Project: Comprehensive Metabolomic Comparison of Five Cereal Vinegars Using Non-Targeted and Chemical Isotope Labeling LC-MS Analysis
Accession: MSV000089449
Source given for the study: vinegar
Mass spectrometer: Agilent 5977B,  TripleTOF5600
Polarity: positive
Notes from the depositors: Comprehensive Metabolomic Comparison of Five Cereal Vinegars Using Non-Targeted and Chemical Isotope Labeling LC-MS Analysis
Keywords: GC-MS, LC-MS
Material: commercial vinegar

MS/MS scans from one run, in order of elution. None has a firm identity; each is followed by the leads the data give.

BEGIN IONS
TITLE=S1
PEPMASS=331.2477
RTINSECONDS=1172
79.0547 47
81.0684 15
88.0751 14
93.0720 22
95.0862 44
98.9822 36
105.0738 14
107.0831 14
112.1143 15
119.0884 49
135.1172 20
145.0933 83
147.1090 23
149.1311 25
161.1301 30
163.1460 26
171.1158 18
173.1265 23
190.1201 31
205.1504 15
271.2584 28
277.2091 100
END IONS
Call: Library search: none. Formula: undetermined. By mass alone: 135.1172 C10H15+, 95.0862 C7H11+, 88.0751 C4H10NO+, 79.0547 C6H7+.

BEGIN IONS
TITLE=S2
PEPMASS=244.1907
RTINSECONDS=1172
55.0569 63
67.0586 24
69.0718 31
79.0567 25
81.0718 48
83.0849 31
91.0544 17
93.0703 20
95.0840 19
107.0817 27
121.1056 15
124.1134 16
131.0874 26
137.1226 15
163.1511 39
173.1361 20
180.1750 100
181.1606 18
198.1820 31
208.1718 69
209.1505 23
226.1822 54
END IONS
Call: Ion formula C13H26NO3+; adduct and structure open. This ion alone may not settle the call. Some main peaks are unassigned, so the spectrum may be mixed.

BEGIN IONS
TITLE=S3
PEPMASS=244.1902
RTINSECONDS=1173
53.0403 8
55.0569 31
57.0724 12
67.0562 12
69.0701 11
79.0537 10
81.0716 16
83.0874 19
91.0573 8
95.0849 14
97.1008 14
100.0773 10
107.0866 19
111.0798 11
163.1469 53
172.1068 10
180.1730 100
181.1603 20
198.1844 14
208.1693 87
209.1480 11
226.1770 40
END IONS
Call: Ion formula C13H26NO3+; adduct and structure open. This ion alone may not settle the call.

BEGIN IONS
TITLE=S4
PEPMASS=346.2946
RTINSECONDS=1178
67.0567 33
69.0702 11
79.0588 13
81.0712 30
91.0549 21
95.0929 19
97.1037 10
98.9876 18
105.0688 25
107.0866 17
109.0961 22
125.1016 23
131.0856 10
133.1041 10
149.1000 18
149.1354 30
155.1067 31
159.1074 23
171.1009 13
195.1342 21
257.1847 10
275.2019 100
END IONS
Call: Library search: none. Formula: undetermined. By mass alone: 131.0856 C10H11+, 107.0866 C8H11+, 91.0549 C7H7+, 69.0702 C5H9+. Often a marker: 91.0549 (benzyl or tropylium); isomers are possible.

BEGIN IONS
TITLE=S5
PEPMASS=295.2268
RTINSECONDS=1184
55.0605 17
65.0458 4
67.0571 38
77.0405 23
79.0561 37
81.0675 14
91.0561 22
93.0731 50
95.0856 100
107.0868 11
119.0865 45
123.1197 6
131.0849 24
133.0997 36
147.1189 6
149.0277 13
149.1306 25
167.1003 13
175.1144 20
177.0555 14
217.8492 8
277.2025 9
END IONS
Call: Peaks explained: 119.0865 C9H11+, 95.0856 C7H11+. Ion formula C18H31O3+; adduct and structure open. Some main peaks are unassigned, so the spectrum may be mixed.

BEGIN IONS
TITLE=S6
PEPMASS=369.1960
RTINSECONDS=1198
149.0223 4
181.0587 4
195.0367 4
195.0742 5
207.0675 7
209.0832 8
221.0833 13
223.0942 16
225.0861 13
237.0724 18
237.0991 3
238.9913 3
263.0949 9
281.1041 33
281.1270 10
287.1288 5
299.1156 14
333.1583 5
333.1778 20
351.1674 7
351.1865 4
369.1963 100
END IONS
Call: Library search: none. Formula: undetermined. Losses from the precursor: H2O to 351.1865, 2 H2O to 333.1778.

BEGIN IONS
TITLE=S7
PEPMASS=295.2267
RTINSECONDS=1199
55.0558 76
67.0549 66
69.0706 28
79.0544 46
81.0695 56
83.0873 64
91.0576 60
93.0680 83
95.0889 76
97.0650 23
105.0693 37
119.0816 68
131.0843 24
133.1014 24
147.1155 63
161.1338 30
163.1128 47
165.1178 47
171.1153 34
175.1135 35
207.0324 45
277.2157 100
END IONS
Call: Peaks explained: 277.2157 C18H29O2+, 81.0695 C6H9+, 67.0549 C5H7+. Ion formula C18H31O3+; adduct and structure open. Some main peaks are unassigned, so the spectrum may be mixed.

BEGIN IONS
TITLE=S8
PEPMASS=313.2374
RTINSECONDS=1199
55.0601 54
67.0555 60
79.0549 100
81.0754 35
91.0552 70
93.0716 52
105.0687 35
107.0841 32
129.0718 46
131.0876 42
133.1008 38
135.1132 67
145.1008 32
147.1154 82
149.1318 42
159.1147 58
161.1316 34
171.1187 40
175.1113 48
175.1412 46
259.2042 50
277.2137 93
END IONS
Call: Tentative composition C18H33O4+. This ion alone may not settle the call.

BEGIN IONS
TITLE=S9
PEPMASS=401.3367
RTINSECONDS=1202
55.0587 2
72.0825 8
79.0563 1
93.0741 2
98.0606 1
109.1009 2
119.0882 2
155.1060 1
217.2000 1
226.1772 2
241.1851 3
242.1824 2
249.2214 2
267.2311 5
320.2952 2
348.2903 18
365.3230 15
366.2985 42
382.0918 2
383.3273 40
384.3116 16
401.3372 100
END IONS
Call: Peaks explained: 383.3273 C22H43N2O3+, 366.2985 C22H40NO3+. Tentative composition C22H45N2O4+. Confidence 0.51.

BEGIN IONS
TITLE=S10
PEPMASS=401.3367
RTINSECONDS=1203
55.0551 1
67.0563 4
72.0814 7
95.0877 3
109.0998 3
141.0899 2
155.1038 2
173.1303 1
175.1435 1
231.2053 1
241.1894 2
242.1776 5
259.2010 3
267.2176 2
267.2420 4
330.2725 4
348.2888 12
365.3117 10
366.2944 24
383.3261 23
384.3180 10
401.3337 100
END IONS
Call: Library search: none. Formula: undetermined. Losses from the precursor: H2O to 383.3261. By mass alone: 72.0814 C4H10N+, 55.0551 C4H7+.

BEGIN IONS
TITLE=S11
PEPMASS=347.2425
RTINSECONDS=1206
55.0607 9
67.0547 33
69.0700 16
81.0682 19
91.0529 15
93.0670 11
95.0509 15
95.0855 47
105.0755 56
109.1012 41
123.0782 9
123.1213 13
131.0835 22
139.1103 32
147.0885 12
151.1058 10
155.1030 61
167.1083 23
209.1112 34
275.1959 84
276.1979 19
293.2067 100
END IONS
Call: Assigned ions: 109.1012 C8H13+, 95.0855 C7H11+, 69.0700 C5H9+, 67.0547 C5H7+. C18H35O6+; most likely C18H34O6 as [M+H]+. No structure assigned.

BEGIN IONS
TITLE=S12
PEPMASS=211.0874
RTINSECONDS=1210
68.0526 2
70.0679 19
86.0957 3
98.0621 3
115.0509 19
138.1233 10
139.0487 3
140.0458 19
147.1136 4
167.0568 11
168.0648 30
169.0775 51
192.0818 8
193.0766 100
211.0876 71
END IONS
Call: Tentative composition C13H11N2O+. The call may need more than this one scan.

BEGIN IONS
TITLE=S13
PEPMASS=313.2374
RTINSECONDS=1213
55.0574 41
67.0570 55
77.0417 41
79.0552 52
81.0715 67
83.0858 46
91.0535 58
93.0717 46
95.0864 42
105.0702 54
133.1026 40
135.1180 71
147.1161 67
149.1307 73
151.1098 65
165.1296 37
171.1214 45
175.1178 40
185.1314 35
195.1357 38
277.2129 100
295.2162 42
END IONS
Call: Fragments: 147.1161 C11H15+, 135.1180 C10H15+. Ion formula C18H33O4+; adduct and structure open. Some main peaks are unassigned, so the spectrum may be mixed.

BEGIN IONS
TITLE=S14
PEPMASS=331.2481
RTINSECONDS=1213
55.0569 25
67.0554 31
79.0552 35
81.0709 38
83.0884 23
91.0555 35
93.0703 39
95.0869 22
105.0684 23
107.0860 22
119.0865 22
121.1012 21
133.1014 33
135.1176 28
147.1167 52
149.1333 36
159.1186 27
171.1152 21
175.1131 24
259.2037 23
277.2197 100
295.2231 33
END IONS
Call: Fragments: 147.1167 C11H15+, 93.0703 C7H9+, 81.0709 C6H9+. C18H35O5+; most likely C18H34O5 as [M+H]+. No structure assigned. Confidence 0.94.

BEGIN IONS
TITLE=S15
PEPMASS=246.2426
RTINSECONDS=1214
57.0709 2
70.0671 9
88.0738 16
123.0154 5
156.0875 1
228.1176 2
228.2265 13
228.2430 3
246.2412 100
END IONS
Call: Tentative composition C14H32NO2+. The call may need more than this one scan.

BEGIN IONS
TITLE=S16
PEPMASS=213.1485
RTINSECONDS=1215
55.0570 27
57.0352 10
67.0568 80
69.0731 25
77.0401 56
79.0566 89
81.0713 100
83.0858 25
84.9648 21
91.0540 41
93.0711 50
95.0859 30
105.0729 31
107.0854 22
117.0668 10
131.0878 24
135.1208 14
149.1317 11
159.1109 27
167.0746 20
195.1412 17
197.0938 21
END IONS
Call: Ion formula C12H21O3+; adduct and structure open. This ion alone may not settle the call. Some main peaks are unassigned, so the spectrum may be mixed.

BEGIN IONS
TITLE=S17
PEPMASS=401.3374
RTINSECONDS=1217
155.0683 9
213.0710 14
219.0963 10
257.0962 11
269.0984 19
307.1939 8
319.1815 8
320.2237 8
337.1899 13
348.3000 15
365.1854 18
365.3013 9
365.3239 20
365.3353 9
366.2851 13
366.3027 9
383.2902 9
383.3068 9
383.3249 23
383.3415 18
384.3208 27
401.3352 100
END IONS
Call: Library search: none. Formula: undetermined. Losses from the precursor: H2O + NH3 to 366.3027.

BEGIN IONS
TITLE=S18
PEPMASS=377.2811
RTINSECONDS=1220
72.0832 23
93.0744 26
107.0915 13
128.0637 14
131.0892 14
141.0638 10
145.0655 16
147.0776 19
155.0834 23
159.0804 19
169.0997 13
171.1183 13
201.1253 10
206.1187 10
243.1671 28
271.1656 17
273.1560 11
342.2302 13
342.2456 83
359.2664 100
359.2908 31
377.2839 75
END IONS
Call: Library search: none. Formula: undetermined. Losses from the precursor: H2O + NH3 to 342.2456. By mass alone: 171.1183 C13H15+.

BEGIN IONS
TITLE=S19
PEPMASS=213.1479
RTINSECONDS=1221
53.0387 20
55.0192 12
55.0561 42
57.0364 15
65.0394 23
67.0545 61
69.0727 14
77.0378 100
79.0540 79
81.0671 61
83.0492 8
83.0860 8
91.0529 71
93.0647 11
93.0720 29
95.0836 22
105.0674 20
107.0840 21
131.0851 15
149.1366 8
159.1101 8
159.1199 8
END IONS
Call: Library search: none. Formula: undetermined. By mass alone: 83.0860 C6H11+, 79.0540 C6H7+, 67.0545 C5H7+, 65.0394 C5H5+, 53.0387 C4H5+.

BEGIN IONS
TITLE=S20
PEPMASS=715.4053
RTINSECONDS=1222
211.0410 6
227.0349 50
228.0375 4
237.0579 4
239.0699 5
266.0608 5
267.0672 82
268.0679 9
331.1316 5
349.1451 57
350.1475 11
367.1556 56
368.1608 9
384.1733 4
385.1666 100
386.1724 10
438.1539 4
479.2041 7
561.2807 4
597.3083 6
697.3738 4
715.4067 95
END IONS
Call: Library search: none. Candidate ion formulas, none certain: C41H55N4O7+ (score 0.10, explains 100%).

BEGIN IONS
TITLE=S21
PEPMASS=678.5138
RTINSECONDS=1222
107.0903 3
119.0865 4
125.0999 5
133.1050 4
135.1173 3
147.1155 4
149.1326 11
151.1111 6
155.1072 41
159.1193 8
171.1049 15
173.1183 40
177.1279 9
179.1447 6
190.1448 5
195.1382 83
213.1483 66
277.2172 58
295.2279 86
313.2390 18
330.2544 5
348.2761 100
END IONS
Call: Assigned ions: 348.2761 C18H38NO5+, 295.2279 C18H31O3+, 213.1483 C12H21O3+, 195.1382 C12H19O2+. Tentative composition C36H72NO10+. Confidence 0.75.

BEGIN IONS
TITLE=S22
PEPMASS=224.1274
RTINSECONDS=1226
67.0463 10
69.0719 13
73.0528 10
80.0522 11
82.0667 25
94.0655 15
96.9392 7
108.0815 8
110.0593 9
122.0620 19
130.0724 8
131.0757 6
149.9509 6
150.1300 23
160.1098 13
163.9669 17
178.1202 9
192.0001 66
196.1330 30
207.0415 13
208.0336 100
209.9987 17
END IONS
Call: Peaks explained: 196.1330 C11H18NO2+, 110.0593 C6H8NO+, 94.0655 C6H8N+. Tentative composition C12H18NO3+. Some main peaks are unassigned, so the spectrum may be mixed.
